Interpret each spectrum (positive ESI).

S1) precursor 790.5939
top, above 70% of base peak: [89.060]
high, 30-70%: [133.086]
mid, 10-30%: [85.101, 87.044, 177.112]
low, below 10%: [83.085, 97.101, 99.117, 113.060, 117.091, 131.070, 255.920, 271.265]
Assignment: Ion C39H84NO14+, likely [M+NH4]+ of C39H80O14; structure open. Eluted at 6.0 min.
Assigned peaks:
177.112 C8H17O4+
133.086 C6H13O3+
117.091 C6H13O2+
89.060 C4H9O2+
87.044 C4H7O2+
85.101 C6H13+
Candidates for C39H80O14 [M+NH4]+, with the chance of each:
CCCCCCCCCCCCCOCCOCCOCCOCCOCCOCCOCCOCCOCCOCCOCCOCCOCCO 45%
CC(C)CCCCCCCCCCOCCOCCOCCOCCOCCOCCOCCOCCOCCOCCOCCOCCOCCO 5%
something else 50%

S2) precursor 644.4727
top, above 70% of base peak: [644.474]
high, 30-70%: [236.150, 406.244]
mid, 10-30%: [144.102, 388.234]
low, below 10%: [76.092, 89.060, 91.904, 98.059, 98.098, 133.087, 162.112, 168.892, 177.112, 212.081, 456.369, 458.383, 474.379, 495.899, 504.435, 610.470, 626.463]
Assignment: Best ion formula, uncertain: C35H66NO9+. Eluted at 6.0 min.
Assigned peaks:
644.474 C35H66NO9+ precursor
626.463 C35H64NO8+ (H2O lost)
474.379 C26H52NO6+
458.383 C26H52NO5+
456.369 C26H50NO5+
406.244 C19H36NO8+
388.234 C19H34NO7+
236.150 C10H22NO5+
144.102 C7H14NO2+

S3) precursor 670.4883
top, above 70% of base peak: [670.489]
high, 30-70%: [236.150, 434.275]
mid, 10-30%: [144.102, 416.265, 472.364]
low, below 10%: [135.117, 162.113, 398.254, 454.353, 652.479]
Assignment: Best ion formula, uncertain: C37H68NO9+. Eluted at 6.0 min.
Assigned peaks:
670.489 C37H68NO9+ precursor
652.479 C37H66NO8+ (H2O lost)
472.364 C26H50NO6+
454.353 C26H48NO5+
434.275 C21H40NO8+
416.265 C21H38NO7+
236.150 C10H22NO5+
162.113 C7H16NO3+
144.102 C7H14NO2+

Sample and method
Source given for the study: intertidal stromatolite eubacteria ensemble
Mass spectrometer: Q Exactive
Preparation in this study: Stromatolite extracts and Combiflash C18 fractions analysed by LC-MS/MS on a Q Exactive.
Setting: intertidal pool
Project: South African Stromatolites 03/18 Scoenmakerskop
